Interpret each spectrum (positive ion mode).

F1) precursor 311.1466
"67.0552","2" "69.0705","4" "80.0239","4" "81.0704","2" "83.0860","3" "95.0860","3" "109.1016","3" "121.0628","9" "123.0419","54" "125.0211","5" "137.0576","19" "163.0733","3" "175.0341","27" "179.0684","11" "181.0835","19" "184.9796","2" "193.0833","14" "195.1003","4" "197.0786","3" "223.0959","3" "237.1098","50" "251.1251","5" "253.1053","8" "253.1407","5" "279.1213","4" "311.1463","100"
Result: Main product ions: 237.1098 C11H18NaO4+, 193.0833 C9H14NaO3+, 181.0835 C8H14NaO3+, 179.0684 C8H12NaO3+, 137.0576 C6H10NaO2+, 123.0419 C5H8NaO2+. Likely formula C14H24O6 ([M+Na]+, ion C14H24NaO6+). It comes off at 5.9 min.

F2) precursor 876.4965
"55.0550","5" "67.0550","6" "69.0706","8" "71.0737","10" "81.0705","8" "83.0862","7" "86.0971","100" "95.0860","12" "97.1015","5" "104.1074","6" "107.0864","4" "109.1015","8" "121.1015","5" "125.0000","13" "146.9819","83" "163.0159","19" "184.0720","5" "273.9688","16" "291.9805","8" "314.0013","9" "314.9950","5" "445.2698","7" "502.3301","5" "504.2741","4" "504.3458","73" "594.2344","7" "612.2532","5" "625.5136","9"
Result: By mass alone: 109.1015 C8H13+, 104.1074 C5H14NO+, 95.0860 C7H11+, 86.0971 C5H12N+, 83.0862 C6H11+, 81.0705 C6H9+, 69.0706 C5H9+, 67.0550 C5H7+. No confident formula. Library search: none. It comes off at 5.5 min.

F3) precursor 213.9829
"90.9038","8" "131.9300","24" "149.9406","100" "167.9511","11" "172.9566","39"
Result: Reads as inorganic or metal-containing ion. It comes off at 5.5 min.

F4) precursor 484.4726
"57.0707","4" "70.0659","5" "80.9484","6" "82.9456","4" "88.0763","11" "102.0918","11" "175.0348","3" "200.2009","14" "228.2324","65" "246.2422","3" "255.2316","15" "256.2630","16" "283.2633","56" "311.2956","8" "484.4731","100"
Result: Fragment formulas: 283.2633 C18H35O2+, 255.2316 C16H31O2+, 228.2324 C14H30NO+. Best ion formula, uncertain: C30H62NO3+. It comes off at 5.8 min.

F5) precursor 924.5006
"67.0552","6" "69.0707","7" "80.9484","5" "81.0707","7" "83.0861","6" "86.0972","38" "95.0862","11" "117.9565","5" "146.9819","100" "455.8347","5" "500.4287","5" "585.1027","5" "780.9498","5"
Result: By mass alone: 95.0862 C7H11+, 86.0972 C5H12N+, 83.0861 C6H11+, 81.0707 C6H9+. No confident formula. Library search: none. It comes off at 5.4 min.

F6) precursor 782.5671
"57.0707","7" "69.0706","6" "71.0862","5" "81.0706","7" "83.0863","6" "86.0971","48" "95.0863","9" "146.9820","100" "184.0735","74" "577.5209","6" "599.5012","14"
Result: Likely formula C42H82NO8P ([M+Na]+, ion C42H82NNaO8P+). It comes off at 5.4 min.

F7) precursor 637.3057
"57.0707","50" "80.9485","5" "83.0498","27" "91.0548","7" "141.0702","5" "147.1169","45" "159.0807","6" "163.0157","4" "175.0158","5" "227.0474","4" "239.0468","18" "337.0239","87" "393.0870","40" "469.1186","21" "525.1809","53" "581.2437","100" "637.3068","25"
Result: Losses from the precursor: C4H8 to 581.2437. Peaks explained: 581.2437 C29H43O8P2+, 525.1809 C25H35O8P2+, 393.0870 C15H23O8P2+, 337.0239 C11H15O8P2+, 147.1169 C11H15+, 57.0707 C4H9+. Best ion formula, uncertain: C33H51O8P2+. It comes off at 5.6 min.
Chance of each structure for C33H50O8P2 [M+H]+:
  CC(C)(C)c1ccc(OP2(=O)OCC3(CO2)COP(=O)(Oc2ccc(C(C)(C)C)cc2C(C)(C)C)OC3)c(C(C)(C)C)c1, p=0.49
  not listed, p=0.51

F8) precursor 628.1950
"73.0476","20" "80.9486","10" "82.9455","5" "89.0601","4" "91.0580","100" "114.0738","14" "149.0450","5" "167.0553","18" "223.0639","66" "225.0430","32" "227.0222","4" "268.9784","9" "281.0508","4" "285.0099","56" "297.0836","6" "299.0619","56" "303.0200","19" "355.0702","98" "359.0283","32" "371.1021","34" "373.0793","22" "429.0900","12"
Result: Reads as siloxane background ion. It comes off at 5.6 min.

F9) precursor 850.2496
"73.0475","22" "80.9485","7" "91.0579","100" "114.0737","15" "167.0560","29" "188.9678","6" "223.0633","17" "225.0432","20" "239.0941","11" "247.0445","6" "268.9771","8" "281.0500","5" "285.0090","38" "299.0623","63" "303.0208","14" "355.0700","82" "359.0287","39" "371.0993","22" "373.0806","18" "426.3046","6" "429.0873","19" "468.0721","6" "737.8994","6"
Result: Reads as siloxane background ion. It comes off at 5.9 min.

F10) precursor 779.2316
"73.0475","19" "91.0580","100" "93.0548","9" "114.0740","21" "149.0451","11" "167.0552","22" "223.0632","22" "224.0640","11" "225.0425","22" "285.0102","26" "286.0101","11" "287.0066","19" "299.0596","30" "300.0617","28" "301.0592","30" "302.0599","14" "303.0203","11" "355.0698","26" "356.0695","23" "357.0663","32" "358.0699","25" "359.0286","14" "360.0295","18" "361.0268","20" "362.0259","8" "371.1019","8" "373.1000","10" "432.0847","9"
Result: By mass alone: 149.0451 C5H9O5+, 93.0548 C3H9O3+. No confident formula. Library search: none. It comes off at 5.9 min.

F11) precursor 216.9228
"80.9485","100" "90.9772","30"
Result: Probably not a sample metabolite as such: salt cluster ion, C2H2O4ClNa4+. This scan alone may not settle the call. It comes off at 5.8 min.

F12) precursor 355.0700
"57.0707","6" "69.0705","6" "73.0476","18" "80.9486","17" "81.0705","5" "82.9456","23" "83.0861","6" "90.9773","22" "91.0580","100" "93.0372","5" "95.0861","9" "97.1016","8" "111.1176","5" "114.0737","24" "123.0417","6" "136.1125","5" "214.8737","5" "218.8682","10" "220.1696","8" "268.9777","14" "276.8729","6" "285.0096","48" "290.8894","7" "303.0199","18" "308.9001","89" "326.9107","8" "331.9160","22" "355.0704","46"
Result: By mass alone: 136.1125 C9H14N+, 97.1016 C7H13+, 95.0861 C7H11+, 83.0861 C6H11+, 81.0705 C6H9+, 69.0705 C5H9+. No confident formula. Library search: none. It comes off at 5.6 min.

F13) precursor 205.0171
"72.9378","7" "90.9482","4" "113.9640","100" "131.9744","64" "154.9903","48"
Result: Reads as inorganic or metal-containing ion. It comes off at 5.4 min.

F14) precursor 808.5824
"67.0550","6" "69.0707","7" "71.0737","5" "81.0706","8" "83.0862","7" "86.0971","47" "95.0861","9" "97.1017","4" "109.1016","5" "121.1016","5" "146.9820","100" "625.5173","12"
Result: Fragments: 146.9820 C2H5NaO4P+, 86.0971 C5H12N+. Likely formula C44H84NO8P ([M+Na]+, ion C44H84NNaO8P+). It comes off at 5.5 min.

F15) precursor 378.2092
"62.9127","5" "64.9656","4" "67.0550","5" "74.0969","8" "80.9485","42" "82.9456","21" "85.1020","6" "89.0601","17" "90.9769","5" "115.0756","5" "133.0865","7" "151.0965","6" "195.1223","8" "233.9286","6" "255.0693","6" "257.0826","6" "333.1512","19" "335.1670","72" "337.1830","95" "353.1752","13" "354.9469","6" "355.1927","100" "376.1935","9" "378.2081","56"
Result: Losses from the precursor: C2H7N to 333.1512. By mass alone: 133.0865 C6H13O3+, 115.0756 C6H11O2+, 89.0601 C4H9O2+, 85.1020 C6H13+, 74.0969 C4H12N+, 67.0550 C5H7+. No confident formula. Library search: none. It comes off at 5.5 min.

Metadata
Instrument: Q Exactive
Study design: Mouse fecal samples from ApoE knockout mice were analysed by LC-MS/MS to validate novel bile acid conjugates annotated by the COSMIC workflow. Runs include synthetic bile acid standards, fecal samples and samples spiked with standards.
This injection: material: phenylalanine-conjugated bile acid standard; run type: standard
Project: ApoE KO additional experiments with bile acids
